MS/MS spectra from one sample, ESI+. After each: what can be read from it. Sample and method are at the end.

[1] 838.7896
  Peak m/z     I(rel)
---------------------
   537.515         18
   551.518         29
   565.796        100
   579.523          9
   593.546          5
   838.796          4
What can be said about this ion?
The ion is C52H104NO6+. Some main peaks are unassigned, so the spectrum may be mixed. Observed at 1705 s.

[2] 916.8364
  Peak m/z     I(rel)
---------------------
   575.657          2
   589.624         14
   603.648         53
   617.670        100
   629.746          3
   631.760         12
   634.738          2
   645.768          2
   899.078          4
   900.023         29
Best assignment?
Tentative composition C58H110NO6+. Observed at 1705 s.

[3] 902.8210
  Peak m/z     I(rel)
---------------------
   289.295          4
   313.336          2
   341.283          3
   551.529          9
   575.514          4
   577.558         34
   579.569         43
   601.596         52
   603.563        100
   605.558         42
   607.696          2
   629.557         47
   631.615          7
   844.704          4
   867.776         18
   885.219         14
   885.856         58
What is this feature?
The ion is C57H108NO6+. Observed at 1707 s.

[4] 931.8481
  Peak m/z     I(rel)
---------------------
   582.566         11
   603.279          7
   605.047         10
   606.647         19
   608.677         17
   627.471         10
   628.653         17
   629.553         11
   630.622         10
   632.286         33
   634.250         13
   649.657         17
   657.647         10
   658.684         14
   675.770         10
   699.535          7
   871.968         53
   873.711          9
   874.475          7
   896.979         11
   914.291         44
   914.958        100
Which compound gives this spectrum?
Tentative composition C58H111N2O6+. This ion alone may not settle the call. Some main peaks are unassigned, so the spectrum may be mixed. Observed at 1708 s.

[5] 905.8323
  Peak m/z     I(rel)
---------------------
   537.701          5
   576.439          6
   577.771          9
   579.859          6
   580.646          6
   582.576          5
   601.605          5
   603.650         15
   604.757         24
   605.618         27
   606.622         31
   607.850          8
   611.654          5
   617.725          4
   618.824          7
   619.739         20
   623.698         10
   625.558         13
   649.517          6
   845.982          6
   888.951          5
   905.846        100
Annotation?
Tentative composition C56H109N2O6+. This ion alone may not settle the call. Observed at 1708 s.

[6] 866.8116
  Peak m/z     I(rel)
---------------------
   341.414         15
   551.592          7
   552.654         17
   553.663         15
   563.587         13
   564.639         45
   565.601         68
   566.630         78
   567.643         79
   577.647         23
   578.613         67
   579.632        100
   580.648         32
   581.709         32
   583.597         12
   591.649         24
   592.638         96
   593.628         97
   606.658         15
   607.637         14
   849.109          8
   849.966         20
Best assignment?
Tentative composition C54H106NO6+. What was isolated is the M+2 isotope of that ion. Observed at 1709 s.

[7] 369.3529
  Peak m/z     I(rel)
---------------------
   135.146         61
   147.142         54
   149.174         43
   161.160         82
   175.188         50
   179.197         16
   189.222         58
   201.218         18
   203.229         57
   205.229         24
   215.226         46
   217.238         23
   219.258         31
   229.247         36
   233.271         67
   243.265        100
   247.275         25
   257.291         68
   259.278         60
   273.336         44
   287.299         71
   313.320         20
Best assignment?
The ion is C27H45+. This scan alone may not settle the call. Some main peaks are unassigned, so the spectrum may be mixed. Observed at 1711 s.

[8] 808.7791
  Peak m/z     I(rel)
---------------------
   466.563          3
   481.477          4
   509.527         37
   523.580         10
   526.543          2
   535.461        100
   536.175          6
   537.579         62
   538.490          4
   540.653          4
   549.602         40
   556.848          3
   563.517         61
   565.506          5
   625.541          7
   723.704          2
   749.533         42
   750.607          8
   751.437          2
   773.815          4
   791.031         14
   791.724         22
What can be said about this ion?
Tentative composition C51H102NO5+. Some main peaks are unassigned, so the spectrum may be mixed. Observed at 1712 s.

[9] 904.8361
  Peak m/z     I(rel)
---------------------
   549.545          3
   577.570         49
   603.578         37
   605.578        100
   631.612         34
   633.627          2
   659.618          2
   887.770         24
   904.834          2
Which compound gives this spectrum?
The ion is C57H110NO6+. This scan alone may not settle the call. Observed at 1716 s.

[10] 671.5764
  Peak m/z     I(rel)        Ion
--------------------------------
    95.086          3
   109.102          3
   121.102          2
   135.118          4
   147.118          6  C11H15+
   149.133          4
   161.133          6  C12H17+
   175.149          4
   243.212          2
   303.231        100 C18H32NaO2+
   369.354         18  C27H45+
   671.577         73 C45H76NaO2+ precursor
Which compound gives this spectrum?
A weak lead: CE 18:2, C45H76O2, [M+Na]+. Observed at 1716 s.

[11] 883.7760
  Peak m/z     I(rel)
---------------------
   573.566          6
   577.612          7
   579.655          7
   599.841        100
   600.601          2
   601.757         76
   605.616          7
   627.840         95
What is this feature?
The ion is C55H104NaO6+. This scan alone may not settle the call. Some main peaks are unassigned, so the spectrum may be mixed. Observed at 1720 s.

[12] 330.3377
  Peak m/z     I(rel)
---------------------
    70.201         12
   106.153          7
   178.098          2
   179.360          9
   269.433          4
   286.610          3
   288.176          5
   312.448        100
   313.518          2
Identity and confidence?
The ion is C20H44NO2+. This scan alone may not settle the call. Some main peaks are unassigned, so the spectrum may be mixed. Observed at 1723 s.

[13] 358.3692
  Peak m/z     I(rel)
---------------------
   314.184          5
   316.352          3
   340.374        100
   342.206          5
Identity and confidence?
Tentative composition C22H48NO2+. Observed at 1724 s.

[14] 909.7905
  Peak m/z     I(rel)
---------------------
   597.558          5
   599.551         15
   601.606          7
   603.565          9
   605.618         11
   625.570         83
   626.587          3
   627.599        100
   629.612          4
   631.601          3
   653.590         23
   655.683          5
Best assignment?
The ion is C57H106NaO6+. This scan alone may not settle the call. Observed at 1726 s.

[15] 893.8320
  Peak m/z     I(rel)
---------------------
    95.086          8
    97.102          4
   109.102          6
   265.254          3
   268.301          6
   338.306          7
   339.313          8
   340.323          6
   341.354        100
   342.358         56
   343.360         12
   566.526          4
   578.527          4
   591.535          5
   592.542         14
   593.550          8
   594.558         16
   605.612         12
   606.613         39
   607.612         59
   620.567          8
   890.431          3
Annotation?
Tentative composition C55H109N2O6+. This ion alone may not settle the call. Observed at 1726 s.

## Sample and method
Species: Homo sapiens
Instrument: LTQ Orbitrap Velos
Preparation in this study: Bligh-Dyer chloroform/methanol/water extraction with internal standards; reverse-phase CSH C18 LC-MS/MS on Velos Orbitrap, positive mode, 34 min gradient.
Strain: HEK293T
Material: cells
Treatment: viral protein orf6 plasmid
Time: 48 h
Project: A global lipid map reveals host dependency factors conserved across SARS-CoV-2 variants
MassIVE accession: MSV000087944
